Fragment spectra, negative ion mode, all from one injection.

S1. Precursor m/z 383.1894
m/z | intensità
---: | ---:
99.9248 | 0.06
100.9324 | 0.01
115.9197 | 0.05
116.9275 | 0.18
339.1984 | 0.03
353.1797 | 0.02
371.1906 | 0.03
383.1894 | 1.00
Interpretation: Likely iron adduct ion: FeC16H38NO3Cl-. Eluted at 5.9 min. Collision energy 25.

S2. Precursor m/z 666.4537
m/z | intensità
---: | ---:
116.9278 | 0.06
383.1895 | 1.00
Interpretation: Candidate ion formulas, none certain: C44H60NO4- (42% of fragment height). The first would be C44H61NO4 as [M-H]-. Eluted at 6.0 min. Collision energy 25.

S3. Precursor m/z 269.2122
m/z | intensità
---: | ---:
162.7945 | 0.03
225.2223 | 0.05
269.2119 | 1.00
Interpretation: Mass differences fit CO2 to 225.2223. Tentative composition C16H29O3-. This scan alone may not settle the call. Eluted at 6.0 min. Collision energy 25.

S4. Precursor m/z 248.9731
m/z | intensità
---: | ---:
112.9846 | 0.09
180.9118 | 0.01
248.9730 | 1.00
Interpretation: Likely inorganic or metal-containing ion. This scan alone may not settle the call. Eluted at 6.0 min. Collision energy 25.

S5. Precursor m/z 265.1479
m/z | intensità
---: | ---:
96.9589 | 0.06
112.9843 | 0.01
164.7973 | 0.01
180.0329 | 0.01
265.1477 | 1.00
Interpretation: Tentative composition C12H25O4S-. Eluted at 6.0 min. Collision energy 25.

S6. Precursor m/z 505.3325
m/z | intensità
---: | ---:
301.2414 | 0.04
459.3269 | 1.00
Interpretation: Mass differences fit CH2O2 to 459.3269. Tentative composition C33H45O4-. Eluted at 6.0 min. Collision energy 25.

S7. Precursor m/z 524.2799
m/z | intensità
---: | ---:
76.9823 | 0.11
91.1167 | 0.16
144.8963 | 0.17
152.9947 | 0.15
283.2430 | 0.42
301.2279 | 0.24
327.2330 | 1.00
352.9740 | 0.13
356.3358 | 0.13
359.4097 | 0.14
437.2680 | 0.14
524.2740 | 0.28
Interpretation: C27H43NO7P-; most likely C27H44NO7P as [M-H]-. No structure assigned. This scan alone may not settle the call. Eluted at 6.0 min. Collision energy 25.

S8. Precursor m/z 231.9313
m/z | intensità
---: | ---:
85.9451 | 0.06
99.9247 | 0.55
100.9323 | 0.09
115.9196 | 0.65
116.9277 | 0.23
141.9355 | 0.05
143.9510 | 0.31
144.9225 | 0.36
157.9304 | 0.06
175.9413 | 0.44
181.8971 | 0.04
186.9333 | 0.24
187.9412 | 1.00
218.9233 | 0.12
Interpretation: Likely inorganic or metal-containing ion. Eluted at 6.0 min. Collision energy 25.

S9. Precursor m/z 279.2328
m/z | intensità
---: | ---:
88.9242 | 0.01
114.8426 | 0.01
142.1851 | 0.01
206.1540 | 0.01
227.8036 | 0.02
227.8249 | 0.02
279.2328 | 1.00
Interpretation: Tentative composition C18H31O2-. This scan alone may not settle the call. Eluted at 6.0 min. Collision energy 25.

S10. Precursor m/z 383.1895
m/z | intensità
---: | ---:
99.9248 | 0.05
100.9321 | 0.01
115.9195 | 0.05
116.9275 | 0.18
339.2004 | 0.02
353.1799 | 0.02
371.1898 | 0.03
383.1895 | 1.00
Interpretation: Likely iron adduct ion: FeC16H38NO3Cl-. Eluted at 6.1 min. Collision energy 25.

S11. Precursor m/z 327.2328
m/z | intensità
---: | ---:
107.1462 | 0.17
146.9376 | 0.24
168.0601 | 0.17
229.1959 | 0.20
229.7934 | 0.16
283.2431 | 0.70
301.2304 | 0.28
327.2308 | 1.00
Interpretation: Mass differences fit CO2 to 283.2431. Ion formula C22H31O2-; adduct and structure open. This scan alone may not settle the call. Eluted at 6.1 min. Collision energy 25.

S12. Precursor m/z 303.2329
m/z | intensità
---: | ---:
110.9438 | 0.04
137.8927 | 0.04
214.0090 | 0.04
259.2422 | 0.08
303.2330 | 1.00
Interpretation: Mass differences fit CO2 to 259.2422. Tentative composition C20H31O2-. Possibly formed in the source. Eluted at 6.1 min. Collision energy 25.

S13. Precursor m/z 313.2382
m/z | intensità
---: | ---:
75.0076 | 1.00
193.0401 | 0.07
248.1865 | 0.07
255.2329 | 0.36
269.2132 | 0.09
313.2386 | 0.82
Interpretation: C18H33O4-; most likely C18H34O4 as [M-H]-. No structure assigned. Eluted at 6.1 min. Collision energy 25.

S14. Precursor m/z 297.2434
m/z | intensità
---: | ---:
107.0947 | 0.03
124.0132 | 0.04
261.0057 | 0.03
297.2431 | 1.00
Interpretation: Tentative composition C18H33O3-. This scan alone may not settle the call. Eluted at 6.1 min. Collision energy 25.

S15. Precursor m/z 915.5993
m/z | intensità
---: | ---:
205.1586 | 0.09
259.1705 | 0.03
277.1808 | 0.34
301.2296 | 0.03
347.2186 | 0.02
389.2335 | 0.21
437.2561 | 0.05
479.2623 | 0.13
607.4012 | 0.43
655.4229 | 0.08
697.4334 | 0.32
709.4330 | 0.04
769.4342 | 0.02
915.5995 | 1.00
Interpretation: Tentatively CC(C)(C)c1cc(CCC(=O)OCC(CO)(COC(=O)CCc2cc(C(C)(C)C)c(O)c(C(C)(C)C)c2)COC(=O)CCc2cc(C(C)(C)C)c(O)c(C(C)(C)C)c2)cc(C(C)(C)C)c1O or a related isomer (C56H84O10, [M-H]-). Likely class: Benzene and substituted derivatives. Eluted at 6.1 min. Collision energy 25.
Candidates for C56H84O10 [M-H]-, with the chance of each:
CC(C)(C)c1cc(CCC(=O)OCC(CO)(COC(=O)CCc2cc(C(C)(C)C)c(O)c(C(C)(C)C)c2)COC(=O)CCc2cc(C(C)(C)C)c(O)c(C(C)(C)C)c2)cc(C(C)(C)C)c1O 0.43
something else 0.57

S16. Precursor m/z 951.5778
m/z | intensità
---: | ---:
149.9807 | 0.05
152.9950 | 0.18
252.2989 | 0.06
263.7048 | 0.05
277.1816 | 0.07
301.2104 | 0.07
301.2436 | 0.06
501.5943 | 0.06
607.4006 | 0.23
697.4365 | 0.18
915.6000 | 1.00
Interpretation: Mass differences fit HCl to 915.6000. C56H84ClO10-; most likely C56H84O10 as [M+Cl]-. No structure assigned. This scan alone may not settle the call. Eluted at 6.1 min. Collision energy 25.
Candidates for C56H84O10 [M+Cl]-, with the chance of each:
CC(C)(C)c1cc(CCC(=O)OCC(CO)(COC(=O)CCc2cc(C(C)(C)C)c(O)c(C(C)(C)C)c2)COC(=O)CCc2cc(C(C)(C)C)c(O)c(C(C)(C)C)c2)cc(C(C)(C)C)c1O 0.36
something else 0.64

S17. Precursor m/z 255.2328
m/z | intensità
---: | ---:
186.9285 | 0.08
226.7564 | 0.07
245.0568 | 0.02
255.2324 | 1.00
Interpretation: Likely inorganic or metal-containing ion. This scan alone may not settle the call. Eluted at 6.1 min. Collision energy 25.

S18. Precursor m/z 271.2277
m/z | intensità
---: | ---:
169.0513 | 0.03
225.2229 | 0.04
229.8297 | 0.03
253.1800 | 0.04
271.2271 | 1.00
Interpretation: Mass differences fit CH2O2 to 225.2229. Tentative composition C16H31O3-. Eluted at 6.1 min. Collision energy 25.

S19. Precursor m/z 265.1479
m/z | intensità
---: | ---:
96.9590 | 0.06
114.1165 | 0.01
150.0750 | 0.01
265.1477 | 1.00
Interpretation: Tentative composition C12H25O4S-. Eluted at 6.1 min. Collision energy 25.

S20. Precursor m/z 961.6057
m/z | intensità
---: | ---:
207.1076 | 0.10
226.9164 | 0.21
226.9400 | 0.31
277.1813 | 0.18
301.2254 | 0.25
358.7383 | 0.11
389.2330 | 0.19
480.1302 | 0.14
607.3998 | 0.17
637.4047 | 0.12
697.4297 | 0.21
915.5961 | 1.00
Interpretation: Tentative composition C57H85O12-. This ion alone may not settle the call. Eluted at 6.1 min. Collision energy 25.

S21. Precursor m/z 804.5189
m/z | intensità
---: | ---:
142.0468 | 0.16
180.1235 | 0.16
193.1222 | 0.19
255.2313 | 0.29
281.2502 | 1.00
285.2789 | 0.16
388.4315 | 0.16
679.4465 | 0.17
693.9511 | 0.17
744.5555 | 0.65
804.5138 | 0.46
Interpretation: Tentative composition C45H75NO9P-. Eluted at 6.1 min. Collision energy 25.

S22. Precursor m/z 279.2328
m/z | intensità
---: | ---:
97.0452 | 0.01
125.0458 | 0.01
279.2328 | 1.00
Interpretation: Tentative composition C18H31O2-. This scan alone may not settle the call. Eluted at 6.1 min. Collision energy 25.

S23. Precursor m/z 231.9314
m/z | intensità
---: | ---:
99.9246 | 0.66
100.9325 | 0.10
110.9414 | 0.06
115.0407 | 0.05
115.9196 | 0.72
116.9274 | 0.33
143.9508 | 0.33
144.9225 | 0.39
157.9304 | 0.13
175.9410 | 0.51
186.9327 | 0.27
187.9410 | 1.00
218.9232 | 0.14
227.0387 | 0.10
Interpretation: Likely inorganic or metal-containing ion. Eluted at 6.1 min. Collision energy 25.

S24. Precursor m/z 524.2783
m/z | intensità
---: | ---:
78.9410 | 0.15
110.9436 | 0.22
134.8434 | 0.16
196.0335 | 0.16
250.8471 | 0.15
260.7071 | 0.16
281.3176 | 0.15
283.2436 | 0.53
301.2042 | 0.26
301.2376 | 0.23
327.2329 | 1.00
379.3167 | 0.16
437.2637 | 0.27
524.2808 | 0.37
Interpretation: C27H43NO7P-; most likely C27H44NO7P as [M-H]-. No structure assigned. Likely class: Glycerophospholipids. This scan alone may not settle the call. Eluted at 6.1 min. Collision energy 25.

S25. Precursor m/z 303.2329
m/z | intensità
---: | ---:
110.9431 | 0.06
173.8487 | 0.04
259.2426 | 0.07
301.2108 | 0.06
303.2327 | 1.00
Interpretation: Mass differences fit CO2 to 259.2426. Tentative composition C20H31O2-. Possibly formed in the source. Eluted at 6.2 min. Collision energy 25.

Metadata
Organism or sample type: Mus musculus
Instrument: Thermo Q Exactive Plus Orbitrap
Material: liver
Genotype: wild type
Time: 3 h NAC
Method: negative mode, reversed phase C18
Treatment: 24 h fasting then N-acetylcysteine
Sample: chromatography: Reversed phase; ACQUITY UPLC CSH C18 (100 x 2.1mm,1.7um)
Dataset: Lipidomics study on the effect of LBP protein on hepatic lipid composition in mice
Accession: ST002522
